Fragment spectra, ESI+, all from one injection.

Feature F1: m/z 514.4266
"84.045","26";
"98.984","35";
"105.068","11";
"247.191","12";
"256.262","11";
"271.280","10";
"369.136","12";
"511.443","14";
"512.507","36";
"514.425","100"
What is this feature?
Ion formula probably C33H56NO3+. This scan alone may not settle the call. RT 9.4 min.

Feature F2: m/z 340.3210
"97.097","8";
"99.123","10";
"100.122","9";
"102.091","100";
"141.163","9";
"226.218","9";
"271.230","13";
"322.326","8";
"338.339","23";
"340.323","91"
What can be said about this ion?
Candidate ion formulas, none certain: C21H42NO2+ 0.19. Low-mass fragments fit 141.163 C10H21+. RT 7.8 min.

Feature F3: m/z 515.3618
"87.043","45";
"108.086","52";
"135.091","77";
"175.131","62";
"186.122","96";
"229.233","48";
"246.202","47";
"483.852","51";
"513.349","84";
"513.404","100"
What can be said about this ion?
Low-mass fragments fit 135.091 C8H11N2+, 87.043 C4H7O2+. RT 8.5 min.

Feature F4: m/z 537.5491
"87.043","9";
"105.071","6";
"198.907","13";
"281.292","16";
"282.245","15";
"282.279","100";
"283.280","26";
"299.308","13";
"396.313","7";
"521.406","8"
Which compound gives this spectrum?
Low-mass fragments fit 105.071 C8H9+, 87.043 C4H7O2+. RT 9.5 min.

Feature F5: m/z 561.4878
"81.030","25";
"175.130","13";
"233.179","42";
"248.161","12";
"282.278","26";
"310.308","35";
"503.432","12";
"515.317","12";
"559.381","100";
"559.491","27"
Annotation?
Ion formula probably C36H65O4+. This scan alone may not settle the call. Much of the strong signal is not assigned to this ion. RT 8.9 min.

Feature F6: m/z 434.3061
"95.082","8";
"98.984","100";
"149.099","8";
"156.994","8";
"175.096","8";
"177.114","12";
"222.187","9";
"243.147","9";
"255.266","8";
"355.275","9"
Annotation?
Unknown. RT 7.4 min.

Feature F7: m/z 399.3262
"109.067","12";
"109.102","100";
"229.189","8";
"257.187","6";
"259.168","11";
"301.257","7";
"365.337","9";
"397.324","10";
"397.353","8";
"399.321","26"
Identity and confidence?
Ion formula probably C27H43O2+. This scan alone may not settle the call. RT 7.8 min.

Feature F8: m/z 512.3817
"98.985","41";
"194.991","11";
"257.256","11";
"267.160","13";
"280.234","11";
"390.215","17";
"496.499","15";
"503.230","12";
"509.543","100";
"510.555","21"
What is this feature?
Not annotated. RT 8.9 min.

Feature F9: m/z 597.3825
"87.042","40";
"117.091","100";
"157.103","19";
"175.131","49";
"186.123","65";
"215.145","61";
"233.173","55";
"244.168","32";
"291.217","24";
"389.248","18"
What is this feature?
Unassigned. RT 9.2 min.

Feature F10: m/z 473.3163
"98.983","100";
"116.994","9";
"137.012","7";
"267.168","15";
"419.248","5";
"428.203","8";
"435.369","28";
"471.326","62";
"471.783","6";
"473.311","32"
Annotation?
Ion formula probably C24H51KO4P+. Another ion of the same compound would help confirm this. RT 9.3 min.

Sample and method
Species: Homo sapiens
MS platform: maXis
Study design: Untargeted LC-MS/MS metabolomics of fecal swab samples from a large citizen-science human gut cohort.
Material: feces
Clinical group: unhealthy (not otherwise specified)
Extract: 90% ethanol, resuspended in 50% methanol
Dataset: AmericanGut3K dataset
Accession: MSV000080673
